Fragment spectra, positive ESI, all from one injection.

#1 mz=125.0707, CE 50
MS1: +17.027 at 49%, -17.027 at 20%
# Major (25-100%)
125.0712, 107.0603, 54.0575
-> Ion C6H9N2O+, likely [M+H]+ of C6H8N2O; structure open. This scan alone may not settle the call. Eluted at 713 s.
Annotated peaks: 107.0603 C6H7N2+; 125.0712 precursor
Structure candidates for C6H8N2O [M+H]+, most likely first: 2,4-diaminophenol, Nc1ccc(O)c(N)c1 0.21; 4-aminopyridine-3-methanol, Nc1ccncc1CO 0.10; 1H-1,4-diazepin-2-ylmethanol, OCC1=CN=CC=CN1 0.06; 5-Methyl-2-pyrazinemethanol, Cc1cnc(CO)cn1 0.04; not listed 0.59

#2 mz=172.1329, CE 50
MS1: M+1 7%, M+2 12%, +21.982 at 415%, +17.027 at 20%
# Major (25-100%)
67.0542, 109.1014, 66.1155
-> The ion is C9H18NO2+. Eluted at 714 s.
Annotated peaks: 67.0542 C5H7+; 109.1014 C8H13+

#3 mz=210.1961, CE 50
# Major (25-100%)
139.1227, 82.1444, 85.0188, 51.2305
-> Tentative composition C12H24N3+. This scan alone may not settle the call. Some main peaks are unassigned, so the spectrum may be mixed. Eluted at 714 s.

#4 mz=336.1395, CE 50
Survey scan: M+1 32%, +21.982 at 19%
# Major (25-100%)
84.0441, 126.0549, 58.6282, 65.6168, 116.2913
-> [M+H]+ of C12H21N3O8; probably Aspartylglycosamine, CC(=O)NC1C(NC(=O)CC(N)C(=O)O)OC(CO)C(O)C1O or a near isomer. Eluted at 714 s.
Annotated peaks: 84.0441 C4H6NO+; 126.0549 C6H8NO2+
Structure candidates for C12H21N3O8 [M+H]+, most likely first: Aspartylglycosamine, CC(=O)NC1C(NC(=O)CC(N)C(=O)O)OC(CO)C(O)C1O 0.48; CC(=O)NC1C(NC(CC(N)=O)C(=O)O)OC(CO)C(O)C1O 0.03; not listed 0.49

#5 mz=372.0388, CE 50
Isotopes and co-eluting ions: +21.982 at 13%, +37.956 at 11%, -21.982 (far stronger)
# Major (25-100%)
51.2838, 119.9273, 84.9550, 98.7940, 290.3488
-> The ion is C10H13N4NaO8P+. The selected precursor is its M+1 isotope peak. Eluted at 714 s.

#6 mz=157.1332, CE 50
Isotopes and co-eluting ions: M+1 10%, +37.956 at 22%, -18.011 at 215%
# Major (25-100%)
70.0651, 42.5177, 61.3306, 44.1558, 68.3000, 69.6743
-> The ion is C8H17N2O+. This scan alone may not settle the call. Some main peaks are unassigned, so the spectrum may be mixed. Eluted at 715 s.

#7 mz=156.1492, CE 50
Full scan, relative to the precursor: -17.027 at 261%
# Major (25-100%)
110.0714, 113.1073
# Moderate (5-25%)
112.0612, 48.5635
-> The ion is C8H18N3+. This scan alone may not settle the call. Some main peaks are unassigned, so the spectrum may be mixed. Eluted at 715 s.

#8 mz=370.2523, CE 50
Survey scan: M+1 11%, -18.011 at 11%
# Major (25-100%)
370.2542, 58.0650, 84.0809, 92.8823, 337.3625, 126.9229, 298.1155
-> Tentative composition C18H33N4O4+. The selected precursor is its M+1 isotope peak. Eluted at 715 s.

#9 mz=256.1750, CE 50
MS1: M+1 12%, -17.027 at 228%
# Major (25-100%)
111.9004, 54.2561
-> Tentative composition C10H26NO6+. Another ion of the same compound would help confirm this. Some main peaks are unassigned, so the spectrum may be mixed. Eluted at 716 s.

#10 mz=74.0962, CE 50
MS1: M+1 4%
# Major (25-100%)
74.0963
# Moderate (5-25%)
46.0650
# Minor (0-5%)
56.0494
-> The ion is C4H12N+. Possibly formed in the source. Eluted at 716 s.
Annotated peaks: 46.0650 C2H8N+; 74.0963 precursor

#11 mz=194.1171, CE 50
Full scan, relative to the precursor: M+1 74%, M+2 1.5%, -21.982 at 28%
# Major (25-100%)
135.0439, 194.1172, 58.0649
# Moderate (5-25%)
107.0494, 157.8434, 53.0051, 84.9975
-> Mass differences fit C3H9N to 135.0439. Formula: undetermined. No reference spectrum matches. Eluted at 716 s.

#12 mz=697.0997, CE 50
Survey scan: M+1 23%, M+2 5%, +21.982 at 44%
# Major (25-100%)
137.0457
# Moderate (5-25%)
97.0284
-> Tentatively Inosine-5'-monophosphate, O=c1nc[nH]c2c1ncn2C1OC(COP(=O)(O)O)C(O)C1O or a related isomer (C10H13N4O8P, [2M+H]+). Another ion of the same compound would help confirm this. Eluted at 716 s.
Annotated peaks: 97.0284 C5H5O2+; 137.0457 C5H5N4O+

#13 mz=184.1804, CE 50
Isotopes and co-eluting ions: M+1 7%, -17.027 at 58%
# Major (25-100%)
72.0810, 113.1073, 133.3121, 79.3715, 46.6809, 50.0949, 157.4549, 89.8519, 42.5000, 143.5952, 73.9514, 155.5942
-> Ion C10H22N3+, likely [M+H]+ of C10H21N3; structure open. Some main peaks are unassigned, so the spectrum may be mixed. Eluted at 716 s.

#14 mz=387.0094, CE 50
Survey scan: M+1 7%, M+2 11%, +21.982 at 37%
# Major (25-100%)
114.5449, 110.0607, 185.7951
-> The ion is C10H13KN4O8P+. Another ion of the same compound would help confirm this. Some main peaks are unassigned, so the spectrum may be mixed. Eluted at 716 s.

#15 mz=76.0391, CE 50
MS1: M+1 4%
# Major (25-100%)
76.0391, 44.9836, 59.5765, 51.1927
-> Tentative composition C2H6NO2+. This scan alone may not settle the call. Some main peaks are unassigned, so the spectrum may be mixed. Eluted at 716 s.

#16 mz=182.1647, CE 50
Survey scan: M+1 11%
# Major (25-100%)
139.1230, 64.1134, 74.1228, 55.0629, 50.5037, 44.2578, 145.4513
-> The ion is C10H20N3+. This scan alone may not settle the call. Some main peaks are unassigned, so the spectrum may be mixed. Eluted at 716 s.

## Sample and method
Organism: Homo sapiens (uninfected)
Acquired on: Thermo Orbitrap Exploris 240
Time: 8 h
Health: uninfected
Material: red blood cells
Dose: 41 µM
Run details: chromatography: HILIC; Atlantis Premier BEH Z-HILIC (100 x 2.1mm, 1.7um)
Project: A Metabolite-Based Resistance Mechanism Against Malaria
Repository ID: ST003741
